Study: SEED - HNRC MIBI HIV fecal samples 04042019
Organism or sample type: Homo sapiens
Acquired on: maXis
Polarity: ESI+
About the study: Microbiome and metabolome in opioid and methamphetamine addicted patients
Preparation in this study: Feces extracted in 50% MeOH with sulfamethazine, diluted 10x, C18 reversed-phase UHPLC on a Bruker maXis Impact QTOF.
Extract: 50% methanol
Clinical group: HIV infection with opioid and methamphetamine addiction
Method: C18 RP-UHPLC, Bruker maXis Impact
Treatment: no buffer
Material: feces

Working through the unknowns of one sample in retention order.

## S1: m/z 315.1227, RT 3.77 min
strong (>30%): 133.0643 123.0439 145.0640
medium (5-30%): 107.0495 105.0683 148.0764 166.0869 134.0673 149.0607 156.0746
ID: C18H19O5+; most likely C18H18O5 as [M+H]+. No structure assigned. This scan alone may not settle the call. Confidence 0.86.
Annotated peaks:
m/z 107.0495 C7H7O+
m/z 123.0439 C7H7O2+ loss of C11H12O3
m/z 133.0643 C9H9O+ loss of C9H10O4
m/z 145.0640 C10H9O+ loss of C8H10O4

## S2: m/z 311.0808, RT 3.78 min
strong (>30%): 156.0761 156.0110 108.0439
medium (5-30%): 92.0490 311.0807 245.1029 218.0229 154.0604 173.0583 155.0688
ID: Likely Sulfadimethoxine, COc1cc(NS(=O)(=O)c2ccc(N)cc2)nc(OC)n1 (C12H14N4O4S, [M+H]+). Likely class: Benzene and substituted derivatives. Confidence 0.79.
Chance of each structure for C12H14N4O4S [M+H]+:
Sulfadimethoxine, COc1cc(NS(=O)(=O)c2ccc(N)cc2)nc(OC)n1: 79%
sulphamoprine, COc1cc(OC)nc(NS(=O)(=O)c2ccc(N)cc2)n1: 9%
Sulfadoxine, COc1ncnc(NS(=O)(=O)c2ccc(N)cc2)c1OC: 5%
none of these: 7%
Annotated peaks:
m/z 92.0490 C6H6N+ (*c1ccc(N)cc1)
m/z 108.0439 C6H6NO+
m/z 154.0604 C6H8N3O2+ (*Nc1cc(OC)nc(OC)n1)
m/z 155.0688 C8H11O3+ loss of C4H4N4OS
m/z 156.0110 C6H6NO2S+ (*S(=O)(=O)c1ccc(N)cc1)
m/z 156.0761 C6H10N3O2+ (*Nc1cc(OC)nc(OC)n1)
m/z 218.0229 C6H8N3O4S+ (*S(=O)(=O)Nc1cc(OC)nc(OC)n1)
m/z 245.1029 C12H13N4O2+ loss of H2O2S
m/z 311.0807 C12H15N4O4S+ (precursor)

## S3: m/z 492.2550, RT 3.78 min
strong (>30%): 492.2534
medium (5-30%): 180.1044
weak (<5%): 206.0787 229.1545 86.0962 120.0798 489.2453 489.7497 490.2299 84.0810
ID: Fragments with one fitting formula: 120.0798 C8H10N+, 86.0962 C5H12N+, 84.0810 C5H10N+. Commonly read as 120.0798 (phenylalanine immonium), 86.0962 (leucine or isoleucine immonium), 84.0810 (lysine or pipecolate immonium), though other structures fit.

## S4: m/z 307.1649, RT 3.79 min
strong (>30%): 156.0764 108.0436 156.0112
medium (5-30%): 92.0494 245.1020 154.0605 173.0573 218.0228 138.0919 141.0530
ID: The ion is C16H23N2O4+. This scan alone may not settle the call. Much of the strong signal is not assigned to this ion.

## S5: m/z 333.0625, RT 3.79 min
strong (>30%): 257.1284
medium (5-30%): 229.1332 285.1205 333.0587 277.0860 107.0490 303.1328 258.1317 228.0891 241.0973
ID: The ion is C12H14N4NaO4S+. Another ion of the same compound would help confirm this. Much of the strong signal is not assigned to this ion.

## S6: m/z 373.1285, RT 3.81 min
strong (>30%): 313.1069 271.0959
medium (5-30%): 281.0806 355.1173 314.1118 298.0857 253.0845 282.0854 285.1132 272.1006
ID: C20H21O7+; most likely C20H20O7 as [M+H]+. No structure assigned. Confidence 0.84.
Annotated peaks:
m/z 253.0845 C16H13O3+ loss of C4H8O4
m/z 271.0959 C16H15O4+ loss of C4H6O3
m/z 281.0806 C17H13O4+ loss of C3H8O3
m/z 313.1069 C18H17O5+ loss of C2H4O2
m/z 355.1173 C20H19O6+ loss of H2O

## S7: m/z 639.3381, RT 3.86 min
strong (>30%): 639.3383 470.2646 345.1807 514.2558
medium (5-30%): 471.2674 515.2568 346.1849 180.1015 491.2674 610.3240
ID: Best ion formula, uncertain: C34H47N4O8+. Confidence 0.66.
Annotated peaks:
m/z 180.1015 C10H14NO2+
m/z 345.1807 C19H25N2O4+
m/z 491.2674 C33H35N2O2+ loss of CH12N2O6
m/z 514.2558 C32H36NO5+ loss of C2H11N3O3
m/z 639.3383 C34H47N4O8+ (precursor)

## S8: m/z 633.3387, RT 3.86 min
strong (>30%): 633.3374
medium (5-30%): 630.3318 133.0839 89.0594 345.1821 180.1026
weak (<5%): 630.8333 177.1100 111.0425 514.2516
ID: Fragments with one fitting formula: 89.0594 C4H9O2+. Commonly read as 89.0594 (polyethylene glycol unit), though other structures fit.

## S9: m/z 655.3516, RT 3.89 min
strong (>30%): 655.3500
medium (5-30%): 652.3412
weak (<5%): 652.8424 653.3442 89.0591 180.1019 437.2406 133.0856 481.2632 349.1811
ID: Best ion formula, uncertain: C30H55O15+. This scan alone may not settle the call.

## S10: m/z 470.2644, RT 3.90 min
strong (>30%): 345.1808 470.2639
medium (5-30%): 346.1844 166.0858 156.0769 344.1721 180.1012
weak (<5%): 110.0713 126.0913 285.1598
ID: Best ion formula, uncertain: C26H36N3O5+. May be an in-source fragment. Confidence 0.90.
Annotated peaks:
m/z 110.0713 C5H8N3+
m/z 126.0913 C7H12NO+
m/z 156.0769 C6H10N3O2+
m/z 166.0858 C9H12NO2+
m/z 180.1012 C10H14NO2+
m/z 345.1808 C19H25N2O4+ loss of C7H11NO
m/z 470.2639 C26H36N3O5+ (precursor)

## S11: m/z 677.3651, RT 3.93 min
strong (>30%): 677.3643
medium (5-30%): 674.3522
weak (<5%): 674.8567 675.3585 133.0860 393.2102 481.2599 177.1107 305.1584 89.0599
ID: Fragments with one fitting formula: 133.0860 C6H13O3+, 89.0599 C4H9O2+. Commonly read as 133.0860 (polyethylene glycol unit), 89.0599 (polyethylene glycol unit), though other structures fit.

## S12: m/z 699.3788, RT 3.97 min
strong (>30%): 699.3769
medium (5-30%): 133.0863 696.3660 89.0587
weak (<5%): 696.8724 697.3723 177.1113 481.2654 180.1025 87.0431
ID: Fragments with one fitting formula: 89.0587 C4H9O2+, 87.0431 C4H7O2+. Commonly read as 89.0587 (polyethylene glycol unit), though other structures fit.

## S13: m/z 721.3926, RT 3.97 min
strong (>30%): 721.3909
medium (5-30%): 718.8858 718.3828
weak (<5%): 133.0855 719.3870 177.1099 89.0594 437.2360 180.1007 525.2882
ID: Best ion formula, uncertain: C43H53N4O6+. This scan alone may not settle the call.

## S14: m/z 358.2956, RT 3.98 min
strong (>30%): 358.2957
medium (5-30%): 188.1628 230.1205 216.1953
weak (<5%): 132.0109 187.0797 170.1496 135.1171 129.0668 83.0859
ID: Best ion formula, uncertain: C20H40NO4+.

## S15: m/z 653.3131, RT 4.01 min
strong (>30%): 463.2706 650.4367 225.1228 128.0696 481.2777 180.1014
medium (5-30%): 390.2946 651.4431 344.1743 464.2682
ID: No confident match or formula.

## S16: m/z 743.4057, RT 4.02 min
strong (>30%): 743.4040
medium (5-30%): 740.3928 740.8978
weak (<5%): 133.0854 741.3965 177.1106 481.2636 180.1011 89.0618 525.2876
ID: Fragments with one fitting formula: 133.0854 C6H13O3+. Commonly read as 133.0854 (polyethylene glycol unit), though other structures fit.

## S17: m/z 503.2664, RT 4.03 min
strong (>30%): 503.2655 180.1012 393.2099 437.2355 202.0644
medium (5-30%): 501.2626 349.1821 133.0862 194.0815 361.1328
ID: Fragments with one fitting formula: 133.0862 C6H13O3+. Commonly read as 133.0862 (polyethylene glycol unit), though other structures fit.

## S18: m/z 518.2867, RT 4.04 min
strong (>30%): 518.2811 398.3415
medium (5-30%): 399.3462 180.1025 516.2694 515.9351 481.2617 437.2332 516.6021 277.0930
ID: Best ion formula, uncertain: C23H46NNaO8P+. Another ion of the same compound would help confirm this.

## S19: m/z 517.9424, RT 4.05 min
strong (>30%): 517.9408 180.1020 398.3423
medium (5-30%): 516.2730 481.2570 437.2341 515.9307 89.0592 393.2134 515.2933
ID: Fragments with one fitting formula: 89.0592 C4H9O2+. Commonly read as 89.0592 (polyethylene glycol unit), though other structures fit.

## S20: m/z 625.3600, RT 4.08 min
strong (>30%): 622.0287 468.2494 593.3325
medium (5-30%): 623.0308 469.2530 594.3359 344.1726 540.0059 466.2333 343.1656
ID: C34H49N4O7+; most likely C34H48N4O7 as [M+H]+. No structure assigned. Likely class: Tetrapyrroles and derivatives. Confidence 0.93.
Annotated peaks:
m/z 343.1656 C19H23N2O4+
m/z 344.1726 C22H22N3O+
m/z 593.3325 C33H45N4O6+ loss of CH4O

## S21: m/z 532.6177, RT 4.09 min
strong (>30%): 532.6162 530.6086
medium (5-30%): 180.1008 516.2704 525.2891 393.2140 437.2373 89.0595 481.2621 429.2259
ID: Fragments with one fitting formula: 89.0595 C4H9O2+. Commonly read as 89.0595 (polyethylene glycol unit), though other structures fit.

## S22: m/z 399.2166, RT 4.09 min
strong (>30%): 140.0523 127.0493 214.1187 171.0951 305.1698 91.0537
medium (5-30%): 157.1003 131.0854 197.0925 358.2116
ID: Fragments with one fitting formula: 157.1003 C12H13+, 131.0854 C10H11+, 127.0493 C5H7N2O2+, 91.0537 C7H7+. Commonly read as 91.0537 (benzyl or tropylium), though other structures fit.

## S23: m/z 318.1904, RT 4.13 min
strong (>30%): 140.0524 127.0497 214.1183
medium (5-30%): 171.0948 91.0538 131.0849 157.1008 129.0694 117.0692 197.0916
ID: Fragments with one fitting formula: 127.0497 C5H7N2O2+, 117.0692 C9H9+, 91.0538 C7H7+. Commonly read as 91.0538 (benzyl or tropylium), though other structures fit.

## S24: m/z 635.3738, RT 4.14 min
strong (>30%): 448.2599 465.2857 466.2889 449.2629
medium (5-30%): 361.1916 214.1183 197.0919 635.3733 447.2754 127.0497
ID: Likely CC(C)c1nc(CN(C)C(=O)NC(CCN2CCOCC2)C(=O)NC(CCC(N)Cc2ccccc2)Cc2ccccc2)cs1 (C35H50N6O3S, [M+H]+). Likely class: Carboxylic acids and derivatives. Confidence 0.77.
Chance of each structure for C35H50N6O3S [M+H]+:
CC(C)c1nc(CN(C)C(=O)NC(CCN2CCOCC2)C(=O)NC(CCC(N)Cc2ccccc2)Cc2ccccc2)cs1: 77%
none of these: 23%
Annotated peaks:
m/z 127.0497 C5H7N2O2+
m/z 197.0919 C9H13N2O3+
m/z 214.1183 C9H16N3O3+
m/z 635.3733 C35H51N6O3S+ (precursor)

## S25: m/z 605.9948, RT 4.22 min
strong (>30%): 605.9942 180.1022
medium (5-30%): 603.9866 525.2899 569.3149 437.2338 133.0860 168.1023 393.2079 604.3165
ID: Fragments with one fitting formula: 133.0860 C6H13O3+. Commonly read as 133.0860 (polyethylene glycol unit), though other structures fit.

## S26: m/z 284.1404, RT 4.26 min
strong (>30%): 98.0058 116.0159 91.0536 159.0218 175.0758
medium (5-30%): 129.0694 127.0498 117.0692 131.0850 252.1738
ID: Fragments with one fitting formula: 131.0850 C10H11+, 129.0694 C10H9+, 127.0498 C5H7N2O2+, 117.0692 C9H9+, 91.0536 C7H7+. Commonly read as 91.0536 (benzyl or tropylium), though other structures fit.

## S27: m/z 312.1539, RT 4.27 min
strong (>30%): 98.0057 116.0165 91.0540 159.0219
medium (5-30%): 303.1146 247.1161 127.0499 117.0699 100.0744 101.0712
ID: Fragments with one fitting formula: 127.0499 C5H7N2O2+, 117.0699 C9H9+, 101.0712 C4H9N2O+, 91.0540 C7H7+. Commonly read as 91.0540 (benzyl or tropylium), though other structures fit.

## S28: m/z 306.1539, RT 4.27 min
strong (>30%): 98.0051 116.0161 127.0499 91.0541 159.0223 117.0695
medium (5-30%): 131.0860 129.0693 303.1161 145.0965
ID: Best ion formula, uncertain: C12H21N5NaO3+. This spectrum alone may not be enough to confirm it. Much of the strong signal is not assigned to this ion.

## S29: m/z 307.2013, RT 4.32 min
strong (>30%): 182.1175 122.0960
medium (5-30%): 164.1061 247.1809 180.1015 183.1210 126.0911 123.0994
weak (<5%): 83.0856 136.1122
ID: Best ion formula, uncertain: C17H27N2O3+. Confidence 0.51.
Annotated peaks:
m/z 83.0856 C6H11+
m/z 122.0960 C8H12N+ loss of C9H15NO3
m/z 126.0911 C7H12NO+ loss of C10H15NO2
m/z 136.1122 C9H14N+ loss of C8H13NO3
m/z 164.1061 C10H14NO+ loss of C7H13NO2
m/z 180.1015 C10H14NO2+ loss of C7H13NO
m/z 182.1175 C10H16NO2+ loss of C7H11NO

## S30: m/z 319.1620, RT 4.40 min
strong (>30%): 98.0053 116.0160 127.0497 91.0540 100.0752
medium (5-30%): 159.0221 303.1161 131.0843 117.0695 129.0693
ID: Fragments with one fitting formula: 131.0843 C10H11+, 127.0497 C5H7N2O2+, 117.0695 C9H9+, 100.0752 C5H10NO+, 91.0540 C7H7+. Commonly read as 91.0540 (benzyl or tropylium), though other structures fit.
